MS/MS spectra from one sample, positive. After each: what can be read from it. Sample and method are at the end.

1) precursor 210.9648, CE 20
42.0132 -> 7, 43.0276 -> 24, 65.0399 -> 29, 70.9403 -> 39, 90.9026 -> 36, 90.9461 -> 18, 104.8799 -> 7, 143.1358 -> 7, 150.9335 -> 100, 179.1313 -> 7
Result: Likely inorganic or metal-containing ion. Estimated probability 0.65. Retention time: 1280 s.

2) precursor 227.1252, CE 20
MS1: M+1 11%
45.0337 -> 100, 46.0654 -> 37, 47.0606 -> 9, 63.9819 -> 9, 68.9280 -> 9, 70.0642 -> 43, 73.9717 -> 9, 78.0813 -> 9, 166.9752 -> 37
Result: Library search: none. No formula scored well. Small ions: 70.0642 C4H8N+, 46.0654 C2H8N+, 45.0337 C2H5O+. Commonly read as 70.0642 (proline immonium), though other structures fit. Retention time: 1280 s.

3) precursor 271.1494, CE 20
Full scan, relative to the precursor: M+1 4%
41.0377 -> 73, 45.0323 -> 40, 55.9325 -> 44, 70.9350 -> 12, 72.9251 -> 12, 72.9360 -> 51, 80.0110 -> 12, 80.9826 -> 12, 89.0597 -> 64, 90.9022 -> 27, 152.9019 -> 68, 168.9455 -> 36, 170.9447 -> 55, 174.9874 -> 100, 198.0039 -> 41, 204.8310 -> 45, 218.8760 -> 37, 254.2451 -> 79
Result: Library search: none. No formula scored well. Small ions: 89.0597 C4H9O2+, 45.0323 C2H5O+, 41.0377 C3H5+. Commonly read as 89.0597 (polyethylene glycol unit), though other structures fit. Retention time: 1281 s.

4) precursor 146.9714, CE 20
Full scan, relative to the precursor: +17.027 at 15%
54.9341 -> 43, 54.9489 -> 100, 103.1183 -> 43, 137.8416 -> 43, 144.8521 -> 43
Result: Likely inorganic or metal-containing ion. Estimated probability 0.65. Retention time: 1281 s.

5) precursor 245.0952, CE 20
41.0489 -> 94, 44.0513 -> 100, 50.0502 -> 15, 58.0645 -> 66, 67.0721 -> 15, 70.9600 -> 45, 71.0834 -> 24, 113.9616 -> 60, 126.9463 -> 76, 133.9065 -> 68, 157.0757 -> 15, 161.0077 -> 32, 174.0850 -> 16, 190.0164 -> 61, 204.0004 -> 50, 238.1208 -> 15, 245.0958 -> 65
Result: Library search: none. No formula scored well. Small ions: 71.0834 C5H11+, 58.0645 C3H8N+. The spectrum may be mixed. Retention time: 1281 s.

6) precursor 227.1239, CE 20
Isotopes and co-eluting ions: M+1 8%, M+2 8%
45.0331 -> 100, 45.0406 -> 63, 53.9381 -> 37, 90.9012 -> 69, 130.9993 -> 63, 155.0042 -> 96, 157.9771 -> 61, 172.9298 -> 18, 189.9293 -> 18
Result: Ion formula probably C12H19O4+. A better scan would help confirm this. Much of the strong signal is not assigned to this ion. Retention time: 1281 s.

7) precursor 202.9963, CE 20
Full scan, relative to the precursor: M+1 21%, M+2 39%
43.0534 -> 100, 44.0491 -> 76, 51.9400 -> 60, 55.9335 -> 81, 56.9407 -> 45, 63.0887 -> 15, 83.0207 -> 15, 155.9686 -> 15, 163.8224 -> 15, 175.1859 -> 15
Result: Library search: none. No formula scored well. Mass differences fit C6H10O4 to 56.9407. Retention time: 1281 s.

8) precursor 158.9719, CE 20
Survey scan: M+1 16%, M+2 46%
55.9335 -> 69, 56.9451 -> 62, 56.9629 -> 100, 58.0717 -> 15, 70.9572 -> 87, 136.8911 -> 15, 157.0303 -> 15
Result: Likely inorganic or metal-containing ion. Estimated probability 0.80. Retention time: 1281 s.

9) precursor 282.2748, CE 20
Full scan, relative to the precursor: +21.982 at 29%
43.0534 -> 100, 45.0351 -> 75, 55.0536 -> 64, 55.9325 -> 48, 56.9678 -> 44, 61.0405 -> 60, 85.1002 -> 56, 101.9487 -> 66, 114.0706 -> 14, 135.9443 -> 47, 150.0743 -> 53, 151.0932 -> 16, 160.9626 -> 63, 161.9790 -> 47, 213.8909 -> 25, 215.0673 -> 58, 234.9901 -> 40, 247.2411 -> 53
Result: Ion formula probably C18H36NO+. A better scan would help confirm this. Much of the strong signal is not assigned to this ion. Retention time: 1281 s.

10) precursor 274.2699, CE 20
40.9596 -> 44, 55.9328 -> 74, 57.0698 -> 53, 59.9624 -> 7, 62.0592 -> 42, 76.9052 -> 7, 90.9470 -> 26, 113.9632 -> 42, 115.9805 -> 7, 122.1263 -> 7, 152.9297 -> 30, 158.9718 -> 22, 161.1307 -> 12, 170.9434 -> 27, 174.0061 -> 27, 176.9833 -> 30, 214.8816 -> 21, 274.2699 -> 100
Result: Ion formula probably C16H36NO2+. A better scan would help confirm this. Much of the strong signal is not assigned to this ion. The spectrum may be mixed. Retention time: 1281 s.

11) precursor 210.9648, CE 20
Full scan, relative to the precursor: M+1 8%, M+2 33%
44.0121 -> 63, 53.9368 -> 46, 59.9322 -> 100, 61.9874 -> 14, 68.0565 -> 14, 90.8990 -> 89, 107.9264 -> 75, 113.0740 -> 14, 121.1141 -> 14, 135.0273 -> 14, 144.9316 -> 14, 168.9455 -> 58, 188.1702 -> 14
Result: Likely inorganic or metal-containing ion. Estimated probability 0.65. Retention time: 1282 s.

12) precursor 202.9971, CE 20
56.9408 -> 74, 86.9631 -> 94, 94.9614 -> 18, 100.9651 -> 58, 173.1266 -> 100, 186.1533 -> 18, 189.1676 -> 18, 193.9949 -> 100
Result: Likely inorganic or metal-containing ion. A better scan would help confirm this. Estimated probability 0.78. Retention time: 1282 s.

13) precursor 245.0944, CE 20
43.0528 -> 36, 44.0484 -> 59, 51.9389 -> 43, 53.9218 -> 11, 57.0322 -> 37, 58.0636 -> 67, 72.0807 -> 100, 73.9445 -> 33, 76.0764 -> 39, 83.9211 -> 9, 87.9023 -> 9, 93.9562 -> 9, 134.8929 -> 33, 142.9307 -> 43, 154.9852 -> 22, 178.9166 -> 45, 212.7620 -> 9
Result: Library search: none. Tentative formulas, best first: C10H17N2O3S+ (score 0.18, explains 46%). Small ions: 76.0764 C3H10NO+, 72.0807 C4H10N+, 58.0636 C3H8N+, 57.0322 C3H5O+, 44.0484 C2H6N+, 43.0528 C3H7+. The spectrum may be mixed. Retention time: 1282 s.

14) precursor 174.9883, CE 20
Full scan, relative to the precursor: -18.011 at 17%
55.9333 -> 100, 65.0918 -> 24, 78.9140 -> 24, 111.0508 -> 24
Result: Likely inorganic or metal-containing ion. Estimated probability 0.65. Retention time: 1282 s.

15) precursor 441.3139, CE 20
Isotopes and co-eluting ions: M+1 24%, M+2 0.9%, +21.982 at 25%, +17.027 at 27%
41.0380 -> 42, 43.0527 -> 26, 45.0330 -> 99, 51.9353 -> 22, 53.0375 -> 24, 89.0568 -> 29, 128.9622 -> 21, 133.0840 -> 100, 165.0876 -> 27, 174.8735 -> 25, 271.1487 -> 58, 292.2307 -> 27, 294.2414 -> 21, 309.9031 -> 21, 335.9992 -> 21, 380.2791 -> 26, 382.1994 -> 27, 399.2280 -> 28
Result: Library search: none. No formula scored well. Small ions: 45.0330 C2H5O+, 43.0527 C3H7+, 41.0380 C3H5+. Retention time: 1282 s.

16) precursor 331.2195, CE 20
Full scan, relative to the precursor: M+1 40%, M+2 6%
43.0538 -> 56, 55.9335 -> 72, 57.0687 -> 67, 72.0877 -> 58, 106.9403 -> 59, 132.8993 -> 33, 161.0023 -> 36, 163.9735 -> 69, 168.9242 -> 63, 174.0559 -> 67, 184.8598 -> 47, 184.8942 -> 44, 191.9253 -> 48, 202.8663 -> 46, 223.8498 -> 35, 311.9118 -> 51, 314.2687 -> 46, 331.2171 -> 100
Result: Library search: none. No formula scored well. Small ions: 57.0687 C4H9+, 43.0538 C3H7+. Retention time: 1282 s.

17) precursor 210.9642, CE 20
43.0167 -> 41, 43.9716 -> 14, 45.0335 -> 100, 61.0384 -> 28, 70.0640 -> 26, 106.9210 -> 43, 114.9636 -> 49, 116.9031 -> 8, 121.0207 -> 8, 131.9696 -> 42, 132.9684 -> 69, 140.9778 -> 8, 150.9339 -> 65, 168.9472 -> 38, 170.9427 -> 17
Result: Likely inorganic or metal-containing ion. Estimated probability 0.65. Retention time: 1282 s.

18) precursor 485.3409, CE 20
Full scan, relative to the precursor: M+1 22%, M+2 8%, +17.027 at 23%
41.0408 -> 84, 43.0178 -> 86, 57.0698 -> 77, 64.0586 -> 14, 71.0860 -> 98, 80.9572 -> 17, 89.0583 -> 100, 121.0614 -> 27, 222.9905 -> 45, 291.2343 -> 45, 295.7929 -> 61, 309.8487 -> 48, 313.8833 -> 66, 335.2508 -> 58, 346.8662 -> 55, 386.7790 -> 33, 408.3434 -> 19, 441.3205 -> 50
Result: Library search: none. No formula scored well. Small ions: 89.0583 C4H9O2+, 71.0860 C5H11+, 57.0698 C4H9+, 43.0178 C2H3O+. Commonly read as 89.0583 (polyethylene glycol unit), though other structures fit. Retention time: 1282 s.

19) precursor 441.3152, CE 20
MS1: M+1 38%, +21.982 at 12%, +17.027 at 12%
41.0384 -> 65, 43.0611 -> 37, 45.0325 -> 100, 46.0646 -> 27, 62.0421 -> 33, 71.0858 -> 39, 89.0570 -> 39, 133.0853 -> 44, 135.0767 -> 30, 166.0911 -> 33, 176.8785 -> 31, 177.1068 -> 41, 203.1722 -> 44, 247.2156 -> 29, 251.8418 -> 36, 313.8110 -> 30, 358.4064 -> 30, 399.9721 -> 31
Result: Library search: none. No formula scored well. Small ions: 71.0858 C5H11+, 46.0646 C2H8N+, 45.0325 C2H5O+, 41.0384 C3H5+. Retention time: 1283 s.

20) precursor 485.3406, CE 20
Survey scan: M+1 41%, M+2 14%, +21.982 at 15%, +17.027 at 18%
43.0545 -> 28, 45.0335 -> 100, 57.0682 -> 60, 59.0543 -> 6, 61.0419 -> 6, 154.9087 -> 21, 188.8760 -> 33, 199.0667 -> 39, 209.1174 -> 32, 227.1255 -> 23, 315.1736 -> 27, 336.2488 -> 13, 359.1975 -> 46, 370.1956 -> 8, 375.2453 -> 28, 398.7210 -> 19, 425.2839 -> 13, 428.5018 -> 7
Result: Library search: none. No formula scored well. Small ions: 57.0682 C4H9+, 45.0335 C2H5O+, 43.0545 C3H7+. Retention time: 1283 s.

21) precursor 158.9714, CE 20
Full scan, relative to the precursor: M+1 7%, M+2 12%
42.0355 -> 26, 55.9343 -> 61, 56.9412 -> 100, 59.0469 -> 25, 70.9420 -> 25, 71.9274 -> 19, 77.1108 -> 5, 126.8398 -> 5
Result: Likely inorganic or metal-containing ion. Estimated probability 0.65. Retention time: 1283 s.

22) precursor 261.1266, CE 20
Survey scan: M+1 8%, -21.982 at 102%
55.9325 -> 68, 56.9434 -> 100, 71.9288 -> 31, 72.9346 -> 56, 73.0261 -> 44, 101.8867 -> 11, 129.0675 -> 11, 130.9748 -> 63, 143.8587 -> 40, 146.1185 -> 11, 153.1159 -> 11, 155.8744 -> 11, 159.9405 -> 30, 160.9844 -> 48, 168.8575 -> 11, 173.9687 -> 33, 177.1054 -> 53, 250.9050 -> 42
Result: Ion formula probably C10H22NaO6+. Another ion of the same compound would help confirm this. Much of the strong signal is not assigned to this ion. Retention time: 1283 s.

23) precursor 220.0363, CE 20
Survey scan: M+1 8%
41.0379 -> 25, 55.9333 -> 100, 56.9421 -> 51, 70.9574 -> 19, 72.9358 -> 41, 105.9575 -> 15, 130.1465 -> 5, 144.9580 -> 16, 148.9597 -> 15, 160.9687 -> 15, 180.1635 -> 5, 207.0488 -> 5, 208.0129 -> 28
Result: Likely inorganic or metal-containing ion. Estimated probability 0.65. Retention time: 1283 s.

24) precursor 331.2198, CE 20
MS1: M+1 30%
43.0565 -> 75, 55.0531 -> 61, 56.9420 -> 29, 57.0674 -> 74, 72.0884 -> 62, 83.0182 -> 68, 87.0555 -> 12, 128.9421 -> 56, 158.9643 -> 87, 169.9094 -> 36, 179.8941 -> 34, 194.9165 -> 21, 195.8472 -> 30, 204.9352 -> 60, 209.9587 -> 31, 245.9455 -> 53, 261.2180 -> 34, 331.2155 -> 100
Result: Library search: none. No formula scored well. Small ions: 87.0555 C3H7N2O+, 55.0531 C4H7+. Retention time: 1283 s.

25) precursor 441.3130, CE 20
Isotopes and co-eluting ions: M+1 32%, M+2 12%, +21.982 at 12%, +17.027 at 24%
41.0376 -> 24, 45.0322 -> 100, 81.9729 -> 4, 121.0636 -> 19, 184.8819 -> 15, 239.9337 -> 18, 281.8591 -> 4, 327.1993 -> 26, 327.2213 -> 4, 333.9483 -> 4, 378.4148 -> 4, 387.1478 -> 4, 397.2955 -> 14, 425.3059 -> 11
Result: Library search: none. Tentative formulas, best first: C24H45N2O3S+ (score 0.09, explains 62%). Small ions: 45.0322 C2H5O+, 41.0376 C3H5+. Retention time: 1283 s.

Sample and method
Source: Homo sapiens
Mass spectrometer: Bruker TIMS tof MS
Preparation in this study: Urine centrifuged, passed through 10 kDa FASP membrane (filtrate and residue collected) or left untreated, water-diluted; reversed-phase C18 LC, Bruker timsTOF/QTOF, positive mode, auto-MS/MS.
Extract: FASP filtrate
Material: urine
Run details: factor: Metabolite peak Area; chromatography: Reversed phase; Bruker Intensity Solo 1.8 C18-2 (2.1 × 100 mm 1.8 μm 90 Å)
Dataset: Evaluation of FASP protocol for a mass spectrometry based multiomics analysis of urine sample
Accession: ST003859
